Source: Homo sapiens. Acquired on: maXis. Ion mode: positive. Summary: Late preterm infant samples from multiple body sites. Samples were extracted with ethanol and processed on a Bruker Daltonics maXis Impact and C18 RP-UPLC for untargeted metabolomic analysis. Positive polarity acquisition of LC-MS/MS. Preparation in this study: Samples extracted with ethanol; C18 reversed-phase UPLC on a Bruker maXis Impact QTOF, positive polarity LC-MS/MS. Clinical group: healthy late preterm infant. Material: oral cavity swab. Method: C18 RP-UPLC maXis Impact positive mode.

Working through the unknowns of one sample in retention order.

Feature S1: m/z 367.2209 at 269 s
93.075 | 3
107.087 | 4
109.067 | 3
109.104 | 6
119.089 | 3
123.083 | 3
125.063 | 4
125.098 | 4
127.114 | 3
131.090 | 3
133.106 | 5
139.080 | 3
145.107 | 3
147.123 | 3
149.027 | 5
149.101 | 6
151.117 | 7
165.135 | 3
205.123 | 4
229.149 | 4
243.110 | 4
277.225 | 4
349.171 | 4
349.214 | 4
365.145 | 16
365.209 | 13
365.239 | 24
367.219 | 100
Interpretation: Fragments with one fitting formula: 125.098 C8H13O+, 107.087 C8H11+.

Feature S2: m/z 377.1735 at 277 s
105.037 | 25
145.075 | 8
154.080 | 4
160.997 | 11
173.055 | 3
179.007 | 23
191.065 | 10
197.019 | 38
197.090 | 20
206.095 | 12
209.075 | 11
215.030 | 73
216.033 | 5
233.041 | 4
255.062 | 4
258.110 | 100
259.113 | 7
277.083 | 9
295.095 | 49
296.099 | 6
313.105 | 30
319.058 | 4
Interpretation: Ranked ion formulas (unconfirmed): C16H29N2O6S+ (score 0.09, explains 91%).

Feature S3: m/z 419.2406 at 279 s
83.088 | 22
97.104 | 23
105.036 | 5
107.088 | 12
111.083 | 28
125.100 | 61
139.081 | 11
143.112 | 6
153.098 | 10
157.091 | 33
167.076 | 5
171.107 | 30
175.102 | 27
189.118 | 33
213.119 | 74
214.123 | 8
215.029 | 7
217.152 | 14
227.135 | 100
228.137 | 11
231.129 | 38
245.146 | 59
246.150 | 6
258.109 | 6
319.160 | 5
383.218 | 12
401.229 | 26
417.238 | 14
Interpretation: Mass differences fit H2O to 401.229, 2 H2O to 383.218.

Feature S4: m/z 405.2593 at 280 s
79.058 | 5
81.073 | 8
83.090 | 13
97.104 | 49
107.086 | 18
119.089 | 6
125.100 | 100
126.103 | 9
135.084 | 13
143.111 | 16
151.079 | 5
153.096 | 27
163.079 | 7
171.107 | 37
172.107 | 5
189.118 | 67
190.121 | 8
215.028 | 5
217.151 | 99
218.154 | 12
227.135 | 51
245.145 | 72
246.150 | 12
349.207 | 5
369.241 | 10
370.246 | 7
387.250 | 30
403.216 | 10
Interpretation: Mass differences fit H2O to 387.250. Fragments with one fitting formula: 107.086 C8H11+.

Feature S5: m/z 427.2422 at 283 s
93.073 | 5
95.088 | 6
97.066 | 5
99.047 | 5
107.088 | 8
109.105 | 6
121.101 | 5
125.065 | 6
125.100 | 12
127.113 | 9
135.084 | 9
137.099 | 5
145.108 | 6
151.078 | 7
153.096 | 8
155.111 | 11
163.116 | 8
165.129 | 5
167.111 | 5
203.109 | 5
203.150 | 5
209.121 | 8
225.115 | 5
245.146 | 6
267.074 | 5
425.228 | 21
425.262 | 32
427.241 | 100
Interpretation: Ion formula probably C24H36NaO5+. This ion alone may not settle the call.

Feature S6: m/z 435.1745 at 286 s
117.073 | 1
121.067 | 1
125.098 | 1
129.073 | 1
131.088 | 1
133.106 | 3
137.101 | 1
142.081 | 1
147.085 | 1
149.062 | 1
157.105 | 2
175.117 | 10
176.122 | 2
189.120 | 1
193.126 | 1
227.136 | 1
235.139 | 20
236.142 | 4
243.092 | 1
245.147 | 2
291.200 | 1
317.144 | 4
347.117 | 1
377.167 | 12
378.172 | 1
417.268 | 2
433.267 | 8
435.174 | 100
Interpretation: Ranked ion formulas (unconfirmed): C25H27N2O3S+ (score 0.11, explains 82%).

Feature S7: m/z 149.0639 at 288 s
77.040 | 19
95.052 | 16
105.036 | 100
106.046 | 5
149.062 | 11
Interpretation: Ranked ion formulas (unconfirmed): C6H13O2S+ (score 0.35, explains 71%).

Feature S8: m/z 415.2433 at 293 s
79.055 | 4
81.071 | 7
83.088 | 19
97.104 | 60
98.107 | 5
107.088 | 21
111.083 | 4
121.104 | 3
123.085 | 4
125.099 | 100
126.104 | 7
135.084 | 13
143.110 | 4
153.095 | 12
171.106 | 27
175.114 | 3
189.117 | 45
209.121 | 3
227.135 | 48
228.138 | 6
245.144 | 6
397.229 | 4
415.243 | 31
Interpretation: Fragments with one fitting formula: 107.088 C8H11+, 81.071 C6H9+.

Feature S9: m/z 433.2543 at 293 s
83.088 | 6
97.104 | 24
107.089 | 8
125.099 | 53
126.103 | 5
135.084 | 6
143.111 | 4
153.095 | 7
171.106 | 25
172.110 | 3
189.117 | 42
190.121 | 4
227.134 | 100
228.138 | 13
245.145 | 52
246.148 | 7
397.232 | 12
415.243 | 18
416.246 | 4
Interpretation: Mass differences fit H2O to 415.243, 2 H2O to 397.232.

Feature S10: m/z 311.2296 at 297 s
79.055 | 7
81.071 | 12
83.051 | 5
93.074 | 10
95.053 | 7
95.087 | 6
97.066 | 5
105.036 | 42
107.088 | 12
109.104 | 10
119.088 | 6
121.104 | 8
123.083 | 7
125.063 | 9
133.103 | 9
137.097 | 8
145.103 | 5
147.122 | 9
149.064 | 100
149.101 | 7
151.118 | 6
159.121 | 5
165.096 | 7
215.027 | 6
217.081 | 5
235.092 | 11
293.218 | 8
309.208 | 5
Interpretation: Fragments with one fitting formula: 95.087 C7H11+, 83.051 C5H7O+, 81.071 C6H9+, 79.055 C6H7+.

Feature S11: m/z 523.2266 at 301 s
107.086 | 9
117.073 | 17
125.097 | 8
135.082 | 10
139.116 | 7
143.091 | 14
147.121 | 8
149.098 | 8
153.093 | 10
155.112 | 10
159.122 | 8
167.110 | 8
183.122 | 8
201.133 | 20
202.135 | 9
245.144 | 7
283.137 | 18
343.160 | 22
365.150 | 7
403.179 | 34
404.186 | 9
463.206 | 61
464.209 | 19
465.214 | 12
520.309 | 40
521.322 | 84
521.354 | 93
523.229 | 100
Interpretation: Mass differences fit C2H4O2 to 463.206, C6H12O6 to 343.160.

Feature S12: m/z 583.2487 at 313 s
95.090 | 6
107.088 | 6
125.099 | 14
133.069 | 6
143.086 | 8 <C11H11+>
145.105 | 7
149.063 | 6
183.122 | 10
201.133 | 17 <C8H17N4O2+>
202.138 | 9
219.141 | 6 <C14H19O2+>
245.144 | 7
261.115 | 8
261.154 | 9 <C10H21N4O4+>
267.164 | 20
268.165 | 9
337.111 | 6
343.164 | 8
345.175 | 6
403.179 | 20
463.203 | 50
464.213 | 13 <C27H30NO6+ loss of C6H5N3>
523.225 | 62 <C32H31N2O5+ loss of CH4N2O>
524.233 | 21
525.221 | 7
580.366 | 35
581.375 | 37
583.250 | 100 <C33H35N4O6+ (precursor)>
Interpretation: Ion formula probably C33H35N4O6+. This scan alone may not settle the call. Estimated probability 0.69.

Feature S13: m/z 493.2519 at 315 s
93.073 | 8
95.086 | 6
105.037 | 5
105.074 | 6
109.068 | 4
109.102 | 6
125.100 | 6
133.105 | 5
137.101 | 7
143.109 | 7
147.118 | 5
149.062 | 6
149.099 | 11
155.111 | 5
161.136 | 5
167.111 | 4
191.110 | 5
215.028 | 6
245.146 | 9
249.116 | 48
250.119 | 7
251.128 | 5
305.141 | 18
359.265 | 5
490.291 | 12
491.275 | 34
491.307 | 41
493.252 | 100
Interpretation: Fragments with one fitting formula: 109.102 C8H13+, 95.086 C7H11+.

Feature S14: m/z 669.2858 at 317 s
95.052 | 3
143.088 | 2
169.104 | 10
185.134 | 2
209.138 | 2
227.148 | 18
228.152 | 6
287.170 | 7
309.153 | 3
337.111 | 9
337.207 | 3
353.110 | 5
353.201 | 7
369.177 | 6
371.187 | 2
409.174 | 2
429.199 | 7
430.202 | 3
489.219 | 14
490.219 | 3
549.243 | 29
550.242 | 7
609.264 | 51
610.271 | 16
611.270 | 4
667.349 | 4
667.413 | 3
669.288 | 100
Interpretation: Mass differences fit C2H4O2 to 609.264, C6H12O6 to 489.219.

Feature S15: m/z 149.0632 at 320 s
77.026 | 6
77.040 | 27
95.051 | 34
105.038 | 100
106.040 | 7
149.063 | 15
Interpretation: Ranked ion formulas (unconfirmed): C6H13O2S+ (score 0.53, explains 80%). Assuming C6H13O2S+: peaks explained: 105.038 C4H9OS+, 95.051 C6H7O+.
